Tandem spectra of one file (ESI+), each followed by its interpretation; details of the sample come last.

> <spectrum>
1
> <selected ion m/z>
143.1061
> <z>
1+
55.0549: 81% (C4H7+ (C4H8O2 lost)),
69.0453: 100%,
69.0702: 18% (C5H9+ (C3H6O2 lost)),
83.0858: 77% (C6H11+ (C2H4O2 lost)),
85.0652: 39% (C5H9O+ (C3H6O lost)),
97.0649: 18% (C6H9O+ (C2H6O lost)),
97.1011: 94% (C7H13+ (CH2O2 lost)),
107.0858: 19% (C8H11+ (2 H2O lost)),
125.0962: 39% (C8H13O+ (H2O lost)),
143.1063: 22% (C8H15O2+ precursor)
END
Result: C8H15O2+; most likely C8H14O2 as [M+H]+. No structure assigned. RT 580 s.
Possible structures for C8H14O2 [M+H]+ (probability): 0.15 CCCC1CCCC(=O)O1; 0.07 Cyclohexyl acetate, CC(=O)OC1CCCCC1; 0.03 hex-2-enyl acetate, CCCC=CCOC(C)=O; 0.75 other

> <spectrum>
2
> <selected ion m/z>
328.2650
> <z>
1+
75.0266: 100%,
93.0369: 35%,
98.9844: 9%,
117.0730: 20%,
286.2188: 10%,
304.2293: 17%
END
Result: Mass differences fit C3H6 to 286.2188. Candidate ion formulas, none certain: C19H38NOS+ (65% of fragment height). RT 581 s.

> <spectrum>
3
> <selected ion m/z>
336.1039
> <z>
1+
127.0540: 8% (C10H7+),
143.0491: 12% (C10H7O+),
145.0645: 100% (C10H9O+),
146.0679: 5%,
155.0601: 15%,
191.0156: 40% (C10H7O2S+),
319.0777: 15% (C20H15O2S+ (NH3 lost))
END
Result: Ion formula probably C20H18NO2S+. RT 582 s.
Possible structures for C20H14O2S [M+NH4]+ (probability): 0.21 1-naphthalen-1-ylsulfonylnaphthalene, O=S(=O)(c1cccc2ccccc12)c1cccc2ccccc12; 0.11 2-naphthalen-2-ylsulfonylnaphthalene, O=S(=O)(c1ccc2ccccc2c1)c1ccc2ccccc2c1; 0.06 2-naphthalen-1-ylsulfonylnaphthalene, O=S(=O)(c1ccc2ccccc2c1)c1cccc2ccccc12; 0.62 other

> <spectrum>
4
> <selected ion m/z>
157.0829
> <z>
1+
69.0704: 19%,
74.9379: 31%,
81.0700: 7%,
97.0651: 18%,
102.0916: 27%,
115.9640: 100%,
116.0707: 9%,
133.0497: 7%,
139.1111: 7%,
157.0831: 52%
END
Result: Composition C6H14NaO3+; not identified further. This ion alone may not settle the call. Much of the strong signal is not assigned to this ion. RT 584 s.

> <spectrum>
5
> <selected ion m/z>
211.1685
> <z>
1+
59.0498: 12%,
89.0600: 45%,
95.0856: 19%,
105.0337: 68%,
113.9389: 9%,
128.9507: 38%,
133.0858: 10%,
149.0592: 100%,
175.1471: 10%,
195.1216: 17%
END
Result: C13H23O2+; most likely C13H22O2 as [M+H]+. No structure assigned. Much of the strong signal is not assigned to this ion. RT 585 s.

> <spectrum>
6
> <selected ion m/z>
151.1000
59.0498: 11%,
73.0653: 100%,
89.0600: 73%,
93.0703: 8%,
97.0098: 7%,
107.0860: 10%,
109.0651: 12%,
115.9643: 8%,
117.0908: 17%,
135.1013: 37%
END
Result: Small ions: 109.0651 C7H9O+, 107.0860 C8H11+, 93.0703 C7H9+. RT 585 s.

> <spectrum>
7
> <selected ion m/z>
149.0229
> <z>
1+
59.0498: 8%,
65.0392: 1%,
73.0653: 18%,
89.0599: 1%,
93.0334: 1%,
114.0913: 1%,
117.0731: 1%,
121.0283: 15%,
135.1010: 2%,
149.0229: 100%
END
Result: Composition C8H5O3+; not identified further. RT 586 s.

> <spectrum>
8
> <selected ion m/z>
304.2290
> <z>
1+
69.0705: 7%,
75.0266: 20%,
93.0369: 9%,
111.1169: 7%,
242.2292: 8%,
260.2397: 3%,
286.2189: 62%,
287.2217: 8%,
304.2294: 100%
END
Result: Mass differences fit H2O to 286.2189. Candidate ion formulas, none certain: C16H34NO2S+ (78% of fragment height). Top candidate: [M+H]+ of C16H33NO2S. Under C16H34NO2S+: fragments: 286.2189 C16H32NOS+, 260.2397 C15H34NS+, 111.1169 C8H15+, 93.0369 C3H9OS+, 75.0266 C3H7S+, 69.0705 C5H9+. RT 587 s.

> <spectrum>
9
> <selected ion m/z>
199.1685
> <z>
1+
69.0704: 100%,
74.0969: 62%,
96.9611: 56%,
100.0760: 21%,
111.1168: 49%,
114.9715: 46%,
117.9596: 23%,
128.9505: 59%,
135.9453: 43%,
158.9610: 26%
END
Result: C12H23O2+; most likely C12H22O2 as [M+H]+. No structure assigned. Much of the strong signal is not assigned to this ion. RT 587 s.

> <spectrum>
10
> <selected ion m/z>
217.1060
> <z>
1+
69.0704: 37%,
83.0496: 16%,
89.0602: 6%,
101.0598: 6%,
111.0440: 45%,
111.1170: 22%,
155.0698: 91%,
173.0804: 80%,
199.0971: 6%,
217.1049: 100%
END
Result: Candidate ion formulas, none certain: C10H17O5+ (80% of fragment height). Top candidate: [M+H]+ of C10H16O5. Under C10H17O5+: fragments: 199.0971 C10H15O4+, 173.0804 C8H13O4+, 155.0698 C8H11O3+, 111.1170 C8H15+, 111.0440 C6H7O2+, 101.0598 C5H9O2+, 89.0602 C4H9O2+, 83.0496 C5H7O+, 69.0704 C5H9+. RT 587 s.

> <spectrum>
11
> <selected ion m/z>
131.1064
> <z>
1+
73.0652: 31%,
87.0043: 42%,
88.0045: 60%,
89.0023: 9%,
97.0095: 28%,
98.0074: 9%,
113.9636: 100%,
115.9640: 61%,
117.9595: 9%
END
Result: C7H15O2+; most likely C7H14O2 as [M+H]+. No structure assigned. Much of the strong signal is not assigned to this ion. RT 588 s.

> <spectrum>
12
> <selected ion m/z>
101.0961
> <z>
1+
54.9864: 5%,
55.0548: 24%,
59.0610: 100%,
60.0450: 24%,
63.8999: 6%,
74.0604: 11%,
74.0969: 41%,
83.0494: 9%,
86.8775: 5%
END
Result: Ion formula probably C6H13O+. Much of the strong signal is not assigned to this ion. RT 589 s.

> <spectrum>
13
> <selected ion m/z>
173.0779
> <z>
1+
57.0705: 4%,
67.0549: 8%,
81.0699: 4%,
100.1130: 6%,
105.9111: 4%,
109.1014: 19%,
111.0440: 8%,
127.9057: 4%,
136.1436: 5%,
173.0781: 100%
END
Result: Ion formula probably C6H14NaO4+. RT 590 s.

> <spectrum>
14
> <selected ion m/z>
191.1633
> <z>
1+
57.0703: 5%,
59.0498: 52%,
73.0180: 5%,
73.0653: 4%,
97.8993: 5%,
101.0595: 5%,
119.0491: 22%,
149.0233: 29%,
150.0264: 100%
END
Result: Ion formula probably C10H23O3+. Much of the strong signal is not assigned to this ion. RT 590 s.

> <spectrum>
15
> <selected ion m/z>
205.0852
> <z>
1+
57.0706: 10% (C4H9+),
87.0444: 15% (C4H7O2+),
117.0733: 9%,
149.0228: 100% (C8H5O3+ (C4H8 lost)),
163.0746: 31% (C10H11O2+ (C2H2O lost)),
163.1326: 4%,
205.0860: 10% (C12H13O3+ precursor)
END
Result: [M+H-H2O]+ of C12H14O4; best candidate, uncertain: Monobutyl phthalate, CCCCOC(=O)c1ccccc1C(=O)O. A better scan would help confirm this. RT 591 s.
Possible structures for C12H14O4 [M+H-H2O]+ (probability): 0.61 Monobutyl phthalate, CCCCOC(=O)c1ccccc1C(=O)O; 0.39 other

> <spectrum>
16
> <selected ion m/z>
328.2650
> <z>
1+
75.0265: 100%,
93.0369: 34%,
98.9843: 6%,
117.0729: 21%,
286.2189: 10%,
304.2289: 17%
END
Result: Mass differences fit C3H6 to 286.2189. Candidate ion formulas, none certain: C19H38NOS+ (66% of fragment height). RT 592 s.

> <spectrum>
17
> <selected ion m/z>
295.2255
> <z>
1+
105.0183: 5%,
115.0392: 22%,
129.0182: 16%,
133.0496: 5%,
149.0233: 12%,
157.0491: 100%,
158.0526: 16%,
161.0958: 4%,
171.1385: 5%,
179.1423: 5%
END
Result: Composition C18H31O3+; not identified further. A better scan would help confirm this. Much of the strong signal is not assigned to this ion. RT 592 s.

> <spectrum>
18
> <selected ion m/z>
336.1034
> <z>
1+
127.0540: 8% (C10H7+),
143.0487: 12% (C10H7O+),
145.0643: 100% (C10H9O+),
146.0677: 8%,
155.0598: 23%,
191.0154: 48% (C10H7O2S+),
319.0772: 27% (C20H15O2S+ (NH3 lost)),
320.0804: 4%
END
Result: Ion formula probably C20H18NO2S+. RT 593 s.
Possible structures for C20H14O2S [M+NH4]+ (probability): 0.21 1-naphthalen-1-ylsulfonylnaphthalene, O=S(=O)(c1cccc2ccccc12)c1cccc2ccccc12; 0.11 2-naphthalen-2-ylsulfonylnaphthalene, O=S(=O)(c1ccc2ccccc2c1)c1ccc2ccccc2c1; 0.06 2-naphthalen-1-ylsulfonylnaphthalene, O=S(=O)(c1ccc2ccccc2c1)c1cccc2ccccc12; 0.62 other

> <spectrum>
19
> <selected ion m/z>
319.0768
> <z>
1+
127.0541: 6% (C10H7+),
143.0487: 8% (C10H7O+),
145.0644: 100% (C10H9O+),
146.0678: 7%,
155.0599: 22%,
191.0155: 14% (C10H7O2S+)
END
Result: [M+H]+ of C20H14O2S; a weak lead is 2-naphthalen-1-ylsulfonylnaphthalene, O=S(=O)(c1ccc2ccccc2c1)c1cccc2ccccc12 or something close to it. RT 594 s.
Possible structures for C20H14O2S [M+H]+ (probability): 0.18 2-naphthalen-2-ylsulfonylnaphthalene, O=S(=O)(c1ccc2ccccc2c1)c1ccc2ccccc2c1; 0.15 1-naphthalen-1-ylsulfonylnaphthalene, O=S(=O)(c1cccc2ccccc12)c1cccc2ccccc12; 0.10 2-naphthalen-1-ylsulfonylnaphthalene, O=S(=O)(c1ccc2ccccc2c1)c1cccc2ccccc12; 0.57 other

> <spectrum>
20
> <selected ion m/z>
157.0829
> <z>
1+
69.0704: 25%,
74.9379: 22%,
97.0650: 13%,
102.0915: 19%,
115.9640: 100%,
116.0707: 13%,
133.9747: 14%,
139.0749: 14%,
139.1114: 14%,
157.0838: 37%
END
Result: Composition C6H14NaO3+; not identified further. This ion alone may not settle the call. Much of the strong signal is not assigned to this ion. RT 594 s.

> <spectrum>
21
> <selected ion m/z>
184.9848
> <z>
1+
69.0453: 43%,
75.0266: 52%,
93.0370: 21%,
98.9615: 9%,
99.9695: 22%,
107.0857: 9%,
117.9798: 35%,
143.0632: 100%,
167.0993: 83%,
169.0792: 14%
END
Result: Unknown. RT 594 s.

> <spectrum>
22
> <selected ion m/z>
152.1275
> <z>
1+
59.0498: 11% (C3H7O+ (C3H11NO2 lost)),
73.0653: 100% (C4H9O+ (C2H9NO2 lost)),
74.0686: 4%,
88.0046: 15%,
89.0600: 53% (C4H9O2+ (C2H9NO lost)),
97.0098: 12%,
115.9640: 14%,
117.0910: 18% (C6H13O2+ (H2O + NH3 lost)),
133.9746: 7%,
135.1012: 34% (C6H15O3+ (NH3 lost))
END
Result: [M+NH4]+ of C6H14O3; best candidate, uncertain: 2-(2-Ethoxyethoxy)ethanol, CCOCCOCCO. Class: Organooxygen compounds. RT 595 s.
Possible structures for C6H14O3 [M+NH4]+ (probability): 0.65 2-(2-Ethoxyethoxy)ethanol, CCOCCOCCO; 0.35 other

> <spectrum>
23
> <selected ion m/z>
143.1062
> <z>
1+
55.0549: 72% (C4H7+ (C4H8O2 lost)),
69.0453: 100%,
71.0495: 20%,
81.0705: 18% (C6H9+ (C2H6O2 lost)),
83.0861: 77% (C6H11+ (C2H4O2 lost)),
85.0652: 24% (C5H9O+ (C3H6O lost)),
97.1012: 85% (C7H13+ (CH2O2 lost)),
107.0858: 18% (C8H11+ (2 H2O lost)),
125.0963: 21% (C8H13O+ (H2O lost)),
143.1063: 26% (C8H15O2+ precursor)
END
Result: C8H15O2+; most likely C8H14O2 as [M+H]+. No structure assigned. RT 595 s.
Possible structures for C8H14O2 [M+H]+ (probability): 0.14 CCCC1CCCC(=O)O1; 0.07 Cyclohexyl acetate, CC(=O)OC1CCCCC1; 0.03 hex-2-enyl acetate, CCCC=CCOC(C)=O; 0.76 other

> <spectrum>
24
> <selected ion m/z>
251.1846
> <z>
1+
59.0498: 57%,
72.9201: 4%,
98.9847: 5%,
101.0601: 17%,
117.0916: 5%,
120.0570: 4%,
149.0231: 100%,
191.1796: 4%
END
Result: Ion formula probably C12H27O5+. The call may need more than this one scan. Much of the strong signal is not assigned to this ion. RT 596 s.

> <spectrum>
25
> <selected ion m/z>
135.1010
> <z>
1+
73.0653: 100% (C4H9O+ (C2H6O2 lost)),
89.0600: 16% (C4H9O2+ (C2H6O lost))
END
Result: Likely 2-(2-Ethoxyethoxy)ethanol, CCOCCOCCO (C6H14O3, [M+H]+). RT 597 s.
Possible structures for C6H14O3 [M+H]+ (probability): 0.80 2-(2-Ethoxyethoxy)ethanol, CCOCCOCCO; 0.20 other

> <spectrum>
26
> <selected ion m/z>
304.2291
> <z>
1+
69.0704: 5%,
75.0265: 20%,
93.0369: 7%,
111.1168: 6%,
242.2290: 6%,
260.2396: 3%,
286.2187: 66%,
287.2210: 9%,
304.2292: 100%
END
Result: Mass differences fit H2O to 286.2187. Small ions: 111.1168 C8H15+, 69.0704 C5H9+. Candidate ion formulas, none certain: C16H34NO2S+ (79% of fragment height). RT 597 s.

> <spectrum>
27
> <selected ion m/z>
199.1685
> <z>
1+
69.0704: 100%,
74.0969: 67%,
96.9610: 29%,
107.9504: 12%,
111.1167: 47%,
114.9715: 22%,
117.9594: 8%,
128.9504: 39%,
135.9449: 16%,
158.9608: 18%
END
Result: Composition C12H23O2+; not identified further. Much of the strong signal is not assigned to this ion. RT 598 s.

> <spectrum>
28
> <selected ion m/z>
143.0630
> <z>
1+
55.0549: 34% (C4H7+ (C2H4N2S lost)),
69.0454: 44% (C3H5N2+ (C3H6S lost)),
71.0497: 10%,
75.0266: 14% (C3H7S+ (C3H4N2 lost)),
81.0702: 9% (C6H9+ (H2N2S lost)),
83.0860: 27% (C6H11+ (N2S lost)),
85.0654: 14%,
97.1014: 57%,
125.0959: 11%,
143.0629: 100% (C6H11N2S+ precursor)
END
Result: Ion formula probably C6H11N2S+. The call may need more than this one scan. RT 598 s.
Possible structures for C6H10N2S [M+H]+ (probability): 0.26 3-imidazol-1-ylpropane-1-thiol, SCCCn1ccnc1; 0.74 other

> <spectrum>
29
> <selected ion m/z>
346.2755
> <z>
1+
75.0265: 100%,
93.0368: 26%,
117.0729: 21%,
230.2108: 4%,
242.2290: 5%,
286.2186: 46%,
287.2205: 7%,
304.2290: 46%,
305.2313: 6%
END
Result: Mass differences fit C3H6 to 304.2290. Candidate ion formulas, none certain: C19H40NO2S+ (81% of fragment height). RT 599 s.

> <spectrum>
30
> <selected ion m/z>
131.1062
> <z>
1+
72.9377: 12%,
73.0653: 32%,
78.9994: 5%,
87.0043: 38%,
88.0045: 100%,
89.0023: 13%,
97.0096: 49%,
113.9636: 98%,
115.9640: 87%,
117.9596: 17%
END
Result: C7H15O2+; most likely C7H14O2 as [M+H]+. No structure assigned. Much of the strong signal is not assigned to this ion. RT 599 s.

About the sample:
Listed for the study as a whole: Bacteria, Fungi
Instrument: Q Exactive Plus
Setting: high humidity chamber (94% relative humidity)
Material: building material coupon swab
Title: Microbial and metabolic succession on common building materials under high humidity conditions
